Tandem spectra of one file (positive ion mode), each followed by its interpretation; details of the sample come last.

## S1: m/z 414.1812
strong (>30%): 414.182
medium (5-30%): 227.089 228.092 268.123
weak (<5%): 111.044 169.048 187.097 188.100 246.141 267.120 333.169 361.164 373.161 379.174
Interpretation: Best ion formula, uncertain: C18H30NaO9+. The selected precursor is its M+1 isotope peak. Elutes at 407 s.

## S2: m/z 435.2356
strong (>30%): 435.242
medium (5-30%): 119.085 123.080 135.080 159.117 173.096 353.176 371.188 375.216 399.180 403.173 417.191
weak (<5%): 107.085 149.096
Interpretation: Fragments with one fitting formula: 159.117 C12H15+, 119.085 C9H11+, 107.085 C8H11+. No confident formula. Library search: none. Elutes at 411 s.

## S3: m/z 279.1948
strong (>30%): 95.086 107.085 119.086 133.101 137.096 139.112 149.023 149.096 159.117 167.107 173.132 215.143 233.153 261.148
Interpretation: Fragments with one fitting formula: 173.132 C13H17+, 159.117 C12H15+, 149.096 C10H13O+, 137.096 C9H13O+, 133.101 C10H13+, 119.086 C9H11+, 107.085 C8H11+, 95.086 C7H11+. No confident formula. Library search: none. Elutes at 422 s.

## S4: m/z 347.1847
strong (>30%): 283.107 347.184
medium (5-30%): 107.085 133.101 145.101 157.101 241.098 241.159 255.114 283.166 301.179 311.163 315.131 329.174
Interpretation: Fragments with one fitting formula: 157.101 C12H13+, 145.101 C11H13+, 133.101 C10H13+, 107.085 C8H11+. No confident formula. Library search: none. Elutes at 433 s.

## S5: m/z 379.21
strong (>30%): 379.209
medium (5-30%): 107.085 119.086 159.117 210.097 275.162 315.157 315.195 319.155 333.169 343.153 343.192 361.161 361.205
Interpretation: Fragments with one fitting formula: 159.117 C12H15+, 119.086 C9H11+, 107.085 C8H11+. No confident formula. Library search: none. Elutes at 434 s.

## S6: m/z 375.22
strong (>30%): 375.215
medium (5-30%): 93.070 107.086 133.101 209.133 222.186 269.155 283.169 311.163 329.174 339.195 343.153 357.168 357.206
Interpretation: Fragments with one fitting formula: 133.101 C10H13+, 107.086 C8H11+, 93.070 C7H9+. No confident formula. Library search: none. Elutes at 437 s.

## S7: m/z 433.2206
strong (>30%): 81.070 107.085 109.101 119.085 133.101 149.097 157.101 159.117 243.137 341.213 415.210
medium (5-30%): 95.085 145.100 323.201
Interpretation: Fragments with one fitting formula: 159.117 C12H15+, 157.101 C12H13+, 149.097 C10H13O+, 145.100 C11H13+, 133.101 C10H13+, 119.085 C9H11+, 109.101 C8H13+, 107.085 C8H11+, 95.085 C7H11+, 81.070 C6H9+. No confident formula. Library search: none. Elutes at 469 s.

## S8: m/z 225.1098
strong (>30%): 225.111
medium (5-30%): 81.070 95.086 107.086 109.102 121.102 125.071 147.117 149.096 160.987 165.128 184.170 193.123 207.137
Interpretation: Fragments with one fitting formula: 109.102 C8H13+, 95.086 C7H11+, 81.070 C6H9+. No confident formula. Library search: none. Elutes at 495 s.

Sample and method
Source given for the study: environmental samples
MS platform: Q Exactive
Preparation in this study: Seawater dissolved organic matter extracted by solid phase extraction on PPL cartridges; analysed by LC-MS/MS on a Q Exactive.
Material: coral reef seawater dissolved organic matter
Extract: PPL solid phase extraction
Setting: coral reef
Title: Coral Reef DOM - HRAMP
Repository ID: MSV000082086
